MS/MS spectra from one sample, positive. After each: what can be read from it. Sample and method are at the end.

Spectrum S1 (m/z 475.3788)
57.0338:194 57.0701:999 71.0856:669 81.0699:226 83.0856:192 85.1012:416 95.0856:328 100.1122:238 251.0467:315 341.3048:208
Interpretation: Tentative composition C30H51O4+. Estimated probability 0.89. RT = 2.0 min.
Assigned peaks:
- 341.3048: C21H41O3+ loss of C9H10O
- 95.0856: C7H11+
- 85.1012: C6H13+
- 83.0856: C6H11+
- 81.0699: C6H9+
- 71.0856: C5H11+
- 57.0701: C4H9+
- 57.0338: C3H5O+

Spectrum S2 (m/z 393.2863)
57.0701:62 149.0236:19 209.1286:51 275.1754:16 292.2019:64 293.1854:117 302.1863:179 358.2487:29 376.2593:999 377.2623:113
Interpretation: [M+NH4]+ of C21H33N3O3; best candidate, uncertain: CC(C)(C)C(=O)Nc1cc(NC(=O)C(C)(C)C)cc(NC(=O)C(C)(C)C)c1. Estimated probability 0.67. RT = 2.0 min.
Assigned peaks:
- 376.2593: C21H34N3O3+ loss of NH3
- 293.1854: C16H25N2O3+ loss of C5H12N2
- 292.2019: C16H26N3O2+ loss of C5H11NO
- 209.1286: C11H17N2O2+ loss of C10H20N2O
- 57.0701: C4H9+
Candidates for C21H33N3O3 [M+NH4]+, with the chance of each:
- CC(C)(C)C(=O)Nc1cc(NC(=O)C(C)(C)C)cc(NC(=O)C(C)(C)C)c1: 0.67
- N-[3,5-bis(2-methylbutanoylamino)phenyl]-2-methylbutanamide, CCC(C)C(=O)Nc1cc(NC(=O)C(C)CC)cc(NC(=O)C(C)CC)c1: 0.05
- not listed: 0.28

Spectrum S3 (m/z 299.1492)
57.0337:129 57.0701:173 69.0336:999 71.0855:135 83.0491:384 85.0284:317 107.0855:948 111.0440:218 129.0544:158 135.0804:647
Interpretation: Likely formula C15H22O6 ([M+H]+, ion C15H23O6+). Estimated probability 0.85. RT = 2.0 min.
Assigned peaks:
- 135.0804: C9H11O+ loss of C6H12O5
- 129.0544: C6H9O3+ loss of C9H14O3
- 111.0440: C6H7O2+ loss of C9H16O4
- 107.0855: C8H11+ loss of C7H12O6
- 85.0284: C4H5O2+
- 83.0491: C5H7O+
- 71.0855: C5H11+
- 69.0336: C4H5O+
- 57.0701: C4H9+
- 57.0337: C3H5O+

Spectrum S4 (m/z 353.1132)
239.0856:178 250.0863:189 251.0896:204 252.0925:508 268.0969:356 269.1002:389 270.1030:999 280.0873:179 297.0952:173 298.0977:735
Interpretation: The ion is C19H17N2O5+. This scan alone may not settle the call. Some main peaks are unassigned, so the spectrum may be mixed. RT = 2.0 min

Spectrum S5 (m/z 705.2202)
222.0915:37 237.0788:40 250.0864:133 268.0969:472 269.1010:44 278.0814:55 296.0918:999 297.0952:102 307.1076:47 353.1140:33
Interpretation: Likely Roxadustat, Cc1nc(C(=O)NCC(=O)O)c(O)c2ccc(Oc3ccccc3)cc12 (C19H16N2O5, [2M+H]+). Another ion of the same compound would help confirm this. Estimated probability 0.83. RT = 2.0 min.
Assigned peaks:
- 307.1076: C18H15N2O3+
- 296.0918: C17H14NO4+
- 278.0814: C17H12NO3+
- 268.0969: C16H14NO3+
- 250.0864: C16H12NO2+

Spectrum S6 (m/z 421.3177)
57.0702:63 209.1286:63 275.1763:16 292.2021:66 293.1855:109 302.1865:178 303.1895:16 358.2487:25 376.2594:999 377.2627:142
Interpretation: Neutral losses: C2H7N to 376.2594. By mass alone: 57.0702 C4H9+. Tentative formulas, best first: C23H41N4O3+ 0.49. RT = 2.0 min

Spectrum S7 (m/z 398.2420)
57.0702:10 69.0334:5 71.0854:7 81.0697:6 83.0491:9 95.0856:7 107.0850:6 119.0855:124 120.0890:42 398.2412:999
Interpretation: [M+Na]+ of C21H33N3O3; best candidate, uncertain: CC(C)(C)C(=O)Nc1cc(NC(=O)C(C)(C)C)cc(NC(=O)C(C)(C)C)c1. Another ion of the same compound would help confirm this. Estimated probability 0.61. RT = 2.0 min.
Assigned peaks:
- 398.2412: precursor
- 119.0855: C9H11+
- 107.0850: C8H11+
- 95.0856: C7H11+
- 83.0491: C5H7O+
- 81.0697: C6H9+
- 71.0854: C5H11+
- 69.0334: C4H5O+
- 57.0702: C4H9+

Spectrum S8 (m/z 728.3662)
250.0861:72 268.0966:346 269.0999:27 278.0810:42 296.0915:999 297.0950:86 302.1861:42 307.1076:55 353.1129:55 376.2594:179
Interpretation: Not annotated. RT = 2.0 min

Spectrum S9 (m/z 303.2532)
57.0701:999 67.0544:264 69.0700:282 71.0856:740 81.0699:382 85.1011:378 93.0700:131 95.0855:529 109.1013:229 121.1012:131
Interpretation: Likely formula C17H34O4 ([M+H]+, ion C17H35O4+). Class: Glycerolipids. Estimated probability 0.98. RT = 2.0 min.
Assigned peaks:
- 121.1012: C9H13+ loss of C8H22O4
- 109.1013: C8H13+ loss of C9H22O4
- 95.0855: C7H11+
- 93.0700: C7H9+
- 85.1011: C6H13+
- 81.0699: C6H9+
- 71.0856: C5H11+
- 69.0700: C5H9+
- 67.0544: C5H7+
- 57.0701: C4H9+

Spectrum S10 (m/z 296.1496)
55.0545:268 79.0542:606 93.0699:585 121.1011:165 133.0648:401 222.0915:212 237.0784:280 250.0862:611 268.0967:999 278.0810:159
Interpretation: Likely formula C15H21NO5 ([M+H]+, ion C15H22NO5+). RT = 2.1 min

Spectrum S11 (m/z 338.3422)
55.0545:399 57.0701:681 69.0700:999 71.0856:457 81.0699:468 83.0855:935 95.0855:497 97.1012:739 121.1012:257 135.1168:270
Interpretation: Likely formula C22H43NO ([M+H]+, ion C22H44NO+). Class: Fatty Acyls. Estimated probability 0.91. RT = 2.3 min.
Assigned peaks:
- 135.1168: C10H15+
- 121.1012: C9H13+
- 97.1012: C7H13+
- 95.0855: C7H11+
- 83.0855: C6H11+
- 81.0699: C6H9+
- 71.0856: C5H11+
- 69.0700: C5H9+
- 57.0701: C4H9+
- 55.0545: C4H7+

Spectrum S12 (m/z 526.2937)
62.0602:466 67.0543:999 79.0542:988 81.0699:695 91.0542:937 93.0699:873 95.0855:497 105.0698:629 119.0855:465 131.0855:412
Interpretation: Likely formula C27H44NO7P ([M+H]+, ion C27H45NO7P+). Estimated probability 0.76. RT = 2.3 min.
Assigned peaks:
- 131.0855: C10H11+
- 119.0855: C9H11+
- 105.0698: C8H9+
- 95.0855: C7H11+
- 93.0699: C7H9+
- 91.0542: C7H7+
- 81.0699: C6H9+
- 79.0542: C6H7+
- 67.0543: C5H7+
- 62.0602: C2H8NO+

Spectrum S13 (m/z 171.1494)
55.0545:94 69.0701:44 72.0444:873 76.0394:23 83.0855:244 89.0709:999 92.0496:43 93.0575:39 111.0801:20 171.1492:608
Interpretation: Likely formula C9H18N2O ([M+H]+, ion C9H19N2O+). Estimated probability 0.90. RT = 2.6 min.
Assigned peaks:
- 171.1492: precursor
- 92.0496: C6H6N+ loss of C3H13NO
- 89.0709: C3H9N2O+ loss of C6H10
- 83.0855: C6H11+ loss of C3H8N2O
- 72.0444: C3H6NO+ loss of C6H13N
- 69.0701: C5H9+ loss of C4H10N2O
- 55.0545: C4H7+ loss of C5H12N2O
Candidates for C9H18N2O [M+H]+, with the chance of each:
- 3-Cyclohexyl-1,1-dimethylurea, CN(C)C(=O)NC1CCCCC1: 0.28
- not listed: 0.72

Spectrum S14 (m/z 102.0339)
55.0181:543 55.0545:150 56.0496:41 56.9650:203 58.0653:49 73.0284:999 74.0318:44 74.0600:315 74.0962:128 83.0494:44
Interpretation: No annotation. RT = 2.7 min

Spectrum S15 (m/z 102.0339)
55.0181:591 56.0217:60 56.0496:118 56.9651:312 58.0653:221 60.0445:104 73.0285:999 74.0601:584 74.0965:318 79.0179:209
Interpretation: Not annotated. RT = 3.0 min

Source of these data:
Sample origin: Mus musculus
Preparation in this study: Untargeted LC-MS/MS in positive mode with inclusion-list MS2; plasma and retina extracts from newborn mice.
Method: positive mode LC-MS/MS
Title: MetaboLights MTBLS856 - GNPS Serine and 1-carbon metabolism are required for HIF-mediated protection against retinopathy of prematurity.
Keywords: GNPS Metabolomics MetaboLights
